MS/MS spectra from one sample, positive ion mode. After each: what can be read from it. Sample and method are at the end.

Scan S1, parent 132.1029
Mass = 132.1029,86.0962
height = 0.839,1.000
ann = C6H14NO2+ (precursor),C5H12N+ (CH2O2 lost)
Which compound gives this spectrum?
[M+H]+ of C6H13NO2; a weak lead is Leucine, CC(C)CC(N)C(=O)O or something close to it. Class: Carboxylic acids and derivatives. tR 10.6 min.
Chance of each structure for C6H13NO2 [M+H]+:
  0.64 Leucine, CC(C)CC(N)C(=O)O
  0.06 Isoleucine, CCC(C)C(N)C(=O)O
  0.30 not listed

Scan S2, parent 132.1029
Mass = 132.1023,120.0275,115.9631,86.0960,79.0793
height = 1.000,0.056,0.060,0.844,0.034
ann = C6H14NO2+ (precursor),-,-,C5H12N+ (CH2O2 lost),-
Identity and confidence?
[M+H]+ of C6H13NO2; a weak lead is Leucine, CC(C)CC(N)C(=O)O or something close to it. Class: Carboxylic acids and derivatives. This scan alone may not settle the call. tR 10.7 min.
Chance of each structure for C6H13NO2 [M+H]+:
  0.60 Leucine, CC(C)CC(N)C(=O)O
  0.05 Isoleucine, CCC(C)C(N)C(=O)O
  0.35 not listed

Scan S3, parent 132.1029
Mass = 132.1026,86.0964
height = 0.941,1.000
ann = C6H14NO2+ (precursor),C5H12N+ (CH2O2 lost)
What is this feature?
Likely formula C6H13NO2 ([M+H]+, ion C6H14NO2+). Class: Carboxylic acids and derivatives. This scan alone may not settle the call. tR 10.5 min.
Chance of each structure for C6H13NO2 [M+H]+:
  0.27 Isoleucine, CCC(C)C(N)C(=O)O
  0.04 Leucine, CC(C)CC(N)C(=O)O
  0.69 not listed

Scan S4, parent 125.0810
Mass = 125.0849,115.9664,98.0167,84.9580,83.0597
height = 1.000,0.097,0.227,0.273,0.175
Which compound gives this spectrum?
Ion formula probably C5H9N4+. This scan alone may not settle the call. tR 10.5 min.

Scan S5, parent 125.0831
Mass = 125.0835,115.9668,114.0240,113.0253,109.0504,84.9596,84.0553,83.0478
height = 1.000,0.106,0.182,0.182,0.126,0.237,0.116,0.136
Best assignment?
Ion formula probably C5H9N4+. This scan alone may not settle the call. tR 10.8 min.

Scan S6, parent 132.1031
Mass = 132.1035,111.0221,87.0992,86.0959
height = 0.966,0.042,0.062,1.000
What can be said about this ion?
Small ions: 86.0959 C5H12N+. Formula candidates: C6H14NO2+ (score 0.16, explains 34%). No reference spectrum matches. tR 10.5 min.

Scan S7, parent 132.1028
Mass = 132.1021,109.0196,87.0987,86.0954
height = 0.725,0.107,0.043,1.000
ann = C6H14NO2+ (precursor),-,-,C5H12N+ (CH2O2 lost)
Annotation?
[M+H]+ of C6H13NO2; a weak lead is Leucine, CC(C)CC(N)C(=O)O or something close to it. tR 10.6 min.
Chance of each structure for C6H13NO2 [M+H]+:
  0.52 Leucine, CC(C)CC(N)C(=O)O
  0.07 Isoleucine, CCC(C)C(N)C(=O)O
  0.41 not listed

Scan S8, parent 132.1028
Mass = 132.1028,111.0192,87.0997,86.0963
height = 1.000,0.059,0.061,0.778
ann = C6H14NO2+ (precursor),-,-,C5H12N+ (CH2O2 lost)
Which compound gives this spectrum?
[M+H]+ of C6H13NO2; a weak lead is Leucine, CC(C)CC(N)C(=O)O or something close to it. Class: Carboxylic acids and derivatives. tR 10.7 min.
Chance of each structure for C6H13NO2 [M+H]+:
  0.64 Leucine, CC(C)CC(N)C(=O)O
  0.06 Isoleucine, CCC(C)C(N)C(=O)O
  0.30 not listed

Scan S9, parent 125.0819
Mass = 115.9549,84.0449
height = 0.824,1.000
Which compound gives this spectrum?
Ion formula probably C5H9N4+. This scan alone may not settle the call. tR 10.6 min.

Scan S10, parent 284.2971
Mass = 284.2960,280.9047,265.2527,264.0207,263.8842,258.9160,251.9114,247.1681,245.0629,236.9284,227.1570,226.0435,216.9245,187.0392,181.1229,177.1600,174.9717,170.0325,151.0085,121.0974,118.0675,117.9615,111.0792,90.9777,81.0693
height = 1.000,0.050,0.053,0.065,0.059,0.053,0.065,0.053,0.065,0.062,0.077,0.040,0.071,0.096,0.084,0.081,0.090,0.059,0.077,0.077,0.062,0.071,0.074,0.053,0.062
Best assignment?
Ion formula probably C18H38NO+. This scan alone may not settle the call. tR 10.6 min.

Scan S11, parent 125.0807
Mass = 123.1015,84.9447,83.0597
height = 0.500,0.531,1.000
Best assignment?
Ion formula probably C5H9N4+. This scan alone may not settle the call. tR 10.7 min.

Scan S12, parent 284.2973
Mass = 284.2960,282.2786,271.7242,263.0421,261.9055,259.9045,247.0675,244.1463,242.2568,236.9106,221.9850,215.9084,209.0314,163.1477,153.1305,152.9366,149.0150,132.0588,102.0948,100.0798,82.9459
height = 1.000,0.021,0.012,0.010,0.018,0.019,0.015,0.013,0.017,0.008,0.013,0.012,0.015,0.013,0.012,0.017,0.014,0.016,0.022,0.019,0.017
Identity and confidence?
Ion formula probably C18H38NO+. This scan alone may not settle the call. tR 10.5 min.

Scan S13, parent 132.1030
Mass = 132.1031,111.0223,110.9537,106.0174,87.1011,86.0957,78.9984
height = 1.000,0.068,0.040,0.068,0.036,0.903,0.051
ann = C6H14NO2+ (precursor),-,-,-,-,C5H12N+ (CH2O2 lost),-
Identity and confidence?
Likely formula C6H13NO2 ([M+H]+, ion C6H14NO2+). This scan alone may not settle the call. tR 10.7 min.
Chance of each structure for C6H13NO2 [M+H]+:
  0.23 Isoleucine, CCC(C)C(N)C(=O)O
  0.04 Leucine, CC(C)CC(N)C(=O)O
  0.73 not listed

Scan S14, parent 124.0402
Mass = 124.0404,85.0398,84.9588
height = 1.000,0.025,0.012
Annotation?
Ion formula probably C6H6NO2+. This scan alone may not settle the call. tR 10.7 min.

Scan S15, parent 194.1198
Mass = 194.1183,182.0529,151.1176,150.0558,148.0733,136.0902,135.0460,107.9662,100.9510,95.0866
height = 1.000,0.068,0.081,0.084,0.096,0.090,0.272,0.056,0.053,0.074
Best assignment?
Precursor loses C3H9N to 135.0460. Small ions: 95.0866 C7H11+. Formula: undetermined. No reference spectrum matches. tR 10.8 min.

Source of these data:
MS platform: maXis
Run type: blank
Data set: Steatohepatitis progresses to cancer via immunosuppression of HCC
